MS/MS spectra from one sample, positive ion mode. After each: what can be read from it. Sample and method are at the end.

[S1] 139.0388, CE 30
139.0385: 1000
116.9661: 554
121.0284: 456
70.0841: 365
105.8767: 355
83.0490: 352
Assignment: C7H7O3+; most likely C7H6O3 as [M+H]+. No structure assigned. The spectrum may be mixed. Retention 5.1 min.

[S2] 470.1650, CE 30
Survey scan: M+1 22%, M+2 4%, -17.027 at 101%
291.0861: 1000 = C15H15O6+
139.0388: 941 = C7H7O3+
123.0439: 479 = C7H7O2+
165.0546: 169 = C9H9O3+
147.0440: 118 = C9H7O2+
70.0655: 104
453.1395: 58 = C21H25O11+ (loss of NH3)
292.0904: 55
144.0805: 48
207.0649: 46 = C11H11O4+
151.0383: 30
Assignment: [M+NH4]+ of C21H24O11; a weak lead is Catechin 7-O-glucopyranoside, OCC1OC(Oc2cc(O)c3c(c2)OC(c2ccc(O)c(O)c2)C(O)C3)C(O)C(O)C1O or something close to it. Likely class: Flavonoids. Retention 5.1 min.
Ranked candidates for C21H24O11 [M+NH4]+: Catechin 7-O-glucopyranoside, OCC1OC(Oc2cc(O)c3c(c2)OC(c2ccc(O)c(O)c2)C(O)C3)C(O)C(O)C1O, p=0.22; Catechin 3-O-glucose, OCC1OC(OC2Cc3c(O)cc(O)cc3OC2c2ccc(O)c(O)c2)C(O)C(O)C1O, p=0.11; Catechin-5-O-glucoside, OCC1OC(Oc2cc(O)cc3c2CC(O)C(c2ccc(O)c(O)c2)O3)C(O)C(O)C1O, p=0.10; Catechin 3'-glucoside, OCC1OC(Oc2cc(C3Oc4cc(O)cc(O)c4CC3O)ccc2O)C(O)C(O)C1O, p=0.04; Catechin 4'-O-glucopyranoside, OCC1OC(Oc2ccc(C3Oc4cc(O)cc(O)c4CC3O)cc2O)C(O)C(O)C1O, p=0.04; other, p=0.49

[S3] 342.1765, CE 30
297.1541: 1000 = C12H25O8+ (loss of CH3NO)
103.0388: 496 = C4H7O3+
89.0596: 326 = C4H9O2+
87.0440: 244 = C4H7O2+
133.0856: 171
117.0908: 150 = C6H13O2+
131.0700: 113 = C6H11O3+
163.0963: 104 = C7H15O4+
177.1118: 91 = C8H17O4+
269.1592: 74 = C11H25O7+ (loss of C2H3NO2)
279.1434: 73 = C12H23O7+ (loss of CH5NO2)
175.0962: 63 = C8H15O4+
147.0650: 60 = C6H11O4+
191.0912: 55 = C8H15O5+
251.1485: 53 = C11H23O6+ (loss of C2H5NO3)
127.0752: 45 = C7H11O2+
298.1569: 37
Assignment: C13H28NO9+; most likely C13H24O9 as [M+NH4]+. No structure assigned. A better scan would help confirm this. The spectrum may be mixed. Retention 5.1 min.

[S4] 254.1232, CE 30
117.0543: 1000 = C5H9O3+
89.0597: 717 = C4H9O2+
90.0629: 396
59.0496: 227 = C3H7O+
136.0755: 203
87.0441: 178 = C4H7O2+
68.9360: 170
134.0891: 158
179.0910: 114 = C7H15O5+ (loss of C2H5NO2)
103.0387: 111 = C4H7O3+
98.9840: 101
208.0965: 101
133.0857: 90
178.1154: 85
107.0701: 83 = C4H11O3+
198.1274: 79
196.1254: 75
73.9121: 48
130.9046: 47
233.1335: 46
83.0217: 45
Assignment: Tentative composition C9H20NO7+. Another ion of the same compound would help confirm this. The spectrum may be mixed. Retention 5.2 min.

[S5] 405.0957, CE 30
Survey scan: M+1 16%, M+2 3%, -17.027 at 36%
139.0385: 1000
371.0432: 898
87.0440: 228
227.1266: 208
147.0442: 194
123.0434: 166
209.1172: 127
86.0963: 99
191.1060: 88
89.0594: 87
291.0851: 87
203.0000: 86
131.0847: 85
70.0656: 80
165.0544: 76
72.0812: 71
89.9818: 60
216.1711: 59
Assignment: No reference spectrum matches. Formula candidates: C15H21N2O9S+ (83% of fragment height). By mass alone: 131.0847 C10H11+, 89.0594 C4H9O2+, 87.0440 C4H7O2+, 86.0963 C5H12N+, 72.0812 C4H10N+, 70.0656 C4H8N+. Retention 5.2 min.

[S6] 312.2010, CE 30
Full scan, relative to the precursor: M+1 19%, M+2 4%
103.0387: 1000 = C4H7O3+
104.0420: 355
85.0281: 301 = C4H5O2+
267.1432: 186 = C11H23O7+ (loss of C2H7N)
145.0492: 181 = C6H9O4+
266.1303: 152
87.0441: 140 = C4H7O2+
59.0496: 128 = C3H7O+
103.0750: 127 = C5H11O2+
221.1653: 113
191.0914: 106
127.0386: 96 = C6H7O3+
89.0596: 94 = C4H9O2+
266.1855: 94
70.0655: 91
137.0594: 91 = C8H9O2+
69.0700: 76 = C5H9+
110.0709: 74
104.0790: 66
86.0963: 66
102.9743: 62
72.0809: 62
161.0205: 62
163.0958: 60 = C7H15O4+
239.2149: 59
164.8495: 59
78.9200: 52
Assignment: Tentative composition C13H30NO7+. The call may need more than this one scan. Retention 5.2 min.
Ranked candidates for C13H26O7 [M+NH4]+: CC(=O)COCCOCCOCCOCCOCCO, p=0.12; other, p=0.88

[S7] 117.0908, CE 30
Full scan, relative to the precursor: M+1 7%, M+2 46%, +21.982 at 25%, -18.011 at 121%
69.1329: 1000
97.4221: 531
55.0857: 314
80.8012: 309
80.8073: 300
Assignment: Composition C6H13O2+; not identified further. Another ion of the same compound would help confirm this. Some main peaks are unassigned, so the spectrum may be mixed. Retention 5.2 min.

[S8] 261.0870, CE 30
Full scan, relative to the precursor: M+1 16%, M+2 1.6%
188.0704: 1000 = C11H10NO2+ (loss of C2H3NO2)
170.0599: 446 = C11H8NO+ (loss of C2H5NO3)
145.0760: 227 = C9H9N2+
74.0240: 54 = C2H4NO2+
205.0970: 43 = C11H13N2O2+ (loss of C2O2)
142.0649: 42 = C10H8N+
189.0737: 42
86.0966: 39
146.0599: 30
Assignment: Likely O=C(O)C1Cc2c([nH]c3ccccc23)C(C(=O)O)N1 (C13H12N2O4, [M+H]+). Retention 5.2 min.
Ranked candidates for C13H12N2O4 [M+H]+: O=C(O)C1Cc2c([nH]c3ccccc23)C(C(=O)O)N1, p=0.72; other, p=0.28

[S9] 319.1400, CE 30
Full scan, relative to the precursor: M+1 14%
188.0705: 1000 = C11H10NO2+
302.1133: 503 = C15H16N3O4+ (loss of NH3)
130.0650: 495 = C9H8N+
319.1390: 426 = C15H19N4O4+ (precursor)
285.0864: 342
146.0601: 293 = C9H8NO+
205.0972: 251 = C11H13N2O2+
243.0763: 223 = C13H11N2O3+ (loss of C2H8N2O)
159.0918: 180 = C10H11N2+
87.0553: 109 = C3H7N2O+
260.1029: 107 = C13H14N3O3+ (loss of C2H5NO)
284.1033: 105 = C15H14N3O3+ (loss of H2O + NH3)
273.1340: 92 = C14H17N4O2+ (loss of CH2O2)
239.0812: 85 = C14H11N2O2+ (loss of CH8N2O2)
169.0758: 82 = C11H9N2+
170.0597: 75 = C11H8NO+
171.0913: 62 = C11H11N2+
215.0812: 53 = C12H11N2O2+
301.1292: 46 = C15H17N4O3+ (loss of H2O)
182.0601: 41 = C12H8NO+
189.0730: 41
144.0808: 36
256.1075: 35
303.1179: 32
132.0805: 32
Assignment: [M+H]+ of C15H18N4O4; probably Asn-Trp, NC(=O)CC(N)C(=O)NC(Cc1c[nH]c2ccccc12)C(=O)O or a near isomer. Likely class: Carboxylic acids and derivatives. Retention 5.2 min.
Ranked candidates for C15H18N4O4 [M+H]+: Asn-Trp, NC(=O)CC(N)C(=O)NC(Cc1c[nH]c2ccccc12)C(=O)O, p=0.72; other, p=0.28

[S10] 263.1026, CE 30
116.0704: 1000 = C5H10NO2+
120.0806: 886 = C8H10N+
70.0291: 245 = C3H4NO+
70.0655: 166 = C4H8N+
189.1019: 156 = C11H13N2O+ (loss of C2H2O3)
217.0973: 114 = C12H13N2O2+ (loss of CH2O2)
245.0918: 75 = C13H13N2O3+ (loss of H2O)
172.0755: 68 = C11H10NO+ (loss of C2H5NO3)
Assignment: C13H15N2O4+; most likely C13H14N2O4 as [M+H]+. No structure assigned. The spectrum may be mixed. Retention 5.2 min.
Ranked candidates: O=C(O)CC1NC(=O)C(Cc2ccccc2)NC1=O as [M+H]+, p=0.33; 5-benzyl-1-methyl-3,6-dioxopiperazine-2-carboxylic acid, CN1C(=O)C(Cc2ccccc2)NC(=O)C1C(=O)O as [M+H]+, p=0.06; Asp-Phe, NC(CC(=O)O)C(=O)NC(Cc1ccccc1)C(=O)O as [M+H-H2O]+, p=0.06; 6-amino-3-benzyl-1,4-oxazocane-2,5,8-trione, NC1CC(=O)OC(=O)C(Cc2ccccc2)NC1=O as [M+H]+, p=0.05; other, p=0.50

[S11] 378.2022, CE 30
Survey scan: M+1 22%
70.0656: 1000 = C4H8N+
215.1389: 762 = C10H19N2O3+
378.2025: 442 = C19H28N3O5+ (precursor)
136.0755: 352 = C8H10NO+
261.1230: 129 = C14H17N2O3+
233.1283: 102 = C13H17N2O2+
86.0963: 60 = C5H12N+
72.0812: 41 = C4H10N+
Assignment: [M+H]+ of C19H27N3O5; a weak lead is Tyr-Pro-Val, CC(C)C(NC(=O)C1CCCN1C(=O)C(N)Cc1ccc(O)cc1)C(=O)O or something close to it. Likely class: Carboxylic acids and derivatives. Retention 5.3 min.
Ranked candidates for C19H27N3O5 [M+H]+: Tyr-Pro-Val, CC(C)C(NC(=O)C1CCCN1C(=O)C(N)Cc1ccc(O)cc1)C(=O)O, p=0.70; other, p=0.30

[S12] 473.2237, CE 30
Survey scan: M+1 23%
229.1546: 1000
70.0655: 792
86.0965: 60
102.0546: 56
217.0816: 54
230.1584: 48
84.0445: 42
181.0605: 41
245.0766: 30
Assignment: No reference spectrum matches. Formula candidates: C20H33N4O9+ (89% of fragment height). By mass alone: 102.0546 C4H8NO2+, 86.0965 C5H12N+, 70.0655 C4H8N+. Often a marker: 70.0655 (proline immonium); isomers are possible. Retention 5.3 min.

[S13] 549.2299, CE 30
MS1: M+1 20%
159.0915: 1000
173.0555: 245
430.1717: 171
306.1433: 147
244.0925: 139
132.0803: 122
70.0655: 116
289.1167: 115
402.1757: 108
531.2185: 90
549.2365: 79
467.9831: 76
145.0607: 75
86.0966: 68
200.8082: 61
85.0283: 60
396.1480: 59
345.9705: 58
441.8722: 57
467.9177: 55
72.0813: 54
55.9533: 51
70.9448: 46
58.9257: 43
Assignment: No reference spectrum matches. Formula candidates: C22H38N4O10P+ (82% of fragment height); C24H33N6O9+ (78% of fragment height). By mass alone: 173.0555 C6H9N2O4+, 159.0915 C10H11N2+, 145.0607 C5H9N2O3+, 132.0803 C9H10N+, 86.0966 C5H12N+, 85.0283 C4H5O2+, 72.0813 C4H10N+, 70.0655 C4H8N+. Often a marker: 159.0915 (tryptophan immonium); isomers are possible. Retention 5.4 min.

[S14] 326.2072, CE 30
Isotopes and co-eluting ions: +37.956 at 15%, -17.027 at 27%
89.0596: 1000
133.0857: 589
177.1119: 149
70.0655: 54 = C4H8N+
98.9840: 47
107.0701: 33
239.1486: 31
Assignment: Tentative composition C16H28N3O4+. Retention 5.5 min.

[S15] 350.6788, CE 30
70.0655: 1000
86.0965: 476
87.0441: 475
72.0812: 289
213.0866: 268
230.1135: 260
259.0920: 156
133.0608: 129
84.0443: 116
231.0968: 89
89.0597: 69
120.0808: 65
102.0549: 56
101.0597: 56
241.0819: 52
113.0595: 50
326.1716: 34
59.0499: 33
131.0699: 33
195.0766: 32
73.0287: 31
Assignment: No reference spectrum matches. Formula: undetermined. By mass alone: 120.0808 C8H10N+, 113.0595 C6H9O2+, 102.0549 C4H8NO2+, 101.0597 C5H9O2+, 89.0597 C4H9O2+, 87.0441 C4H7O2+, 86.0965 C5H12N+, 84.0443 C4H6NO+, 72.0812 C4H10N+, 70.0655 C4H8N+. Often a marker: 86.0965 (leucine or isoleucine immonium), 70.0655 (proline immonium); isomers are possible. The spectrum may be mixed. Retention 5.5 min.

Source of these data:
Acquired on: Thermo Scientific Q Exactive Plus
